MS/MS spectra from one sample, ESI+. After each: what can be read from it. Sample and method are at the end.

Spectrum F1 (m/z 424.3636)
strong (>30%): 407.3372 [C22H47O6+ (loss of NH3)] 424.3643 [precursor]
medium (5-30%): 89.0599 133.0860 167.0336 195.0359 230.2482 [C14H32NO+] 239.1475 257.2479 281.1740 282.1807 323.1861 388.3267 407.2440
weak (<5%): 71.0913 149.0241 155.0128 161.1315 232.9788 261.1415 301.2785
Annotation: [M+NH4]+ of C22H46O6; probably Laureth-5, CCCCCCCCCCCCOCCOCCOCCOCCOCCO or a near isomer. Class: Organooxygen compounds. This scan alone may not settle the call. Estimated probability 0.71. Retention 111 s.
Ranked candidates for C22H46O6 [M+NH4]+: Laureth-5, CCCCCCCCCCCCOCCOCCOCCOCCOCCO, p=71%; CCCCCCCC(C)CCCOCCOCCOCCOCCOCCO, p=3%; CCCCCCCCCC(C)COCCOCCOCCOCCOCCO, p=3%; CCCCCCCCC(C)CCOCCOCCOCCOCCOCCO, p=3%; none of these, p=20%

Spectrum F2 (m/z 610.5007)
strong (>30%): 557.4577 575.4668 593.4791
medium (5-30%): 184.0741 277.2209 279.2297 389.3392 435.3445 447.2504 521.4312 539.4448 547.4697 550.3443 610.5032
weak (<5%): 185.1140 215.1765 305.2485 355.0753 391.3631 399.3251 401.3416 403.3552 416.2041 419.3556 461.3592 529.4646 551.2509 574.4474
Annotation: Mass differences fit NH3 to 593.4791, H2O + NH3 to 575.4668. Retention 112 s.

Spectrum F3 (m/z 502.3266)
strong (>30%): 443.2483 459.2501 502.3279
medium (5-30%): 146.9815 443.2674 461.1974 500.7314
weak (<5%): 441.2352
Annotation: Ion formula probably C24H50NNaO6P+. This scan alone may not settle the call. Retention 116 s.

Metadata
Source given for the study: Homo sapiens/Rattus norvegicus
Method: QTOF positive mode
Project: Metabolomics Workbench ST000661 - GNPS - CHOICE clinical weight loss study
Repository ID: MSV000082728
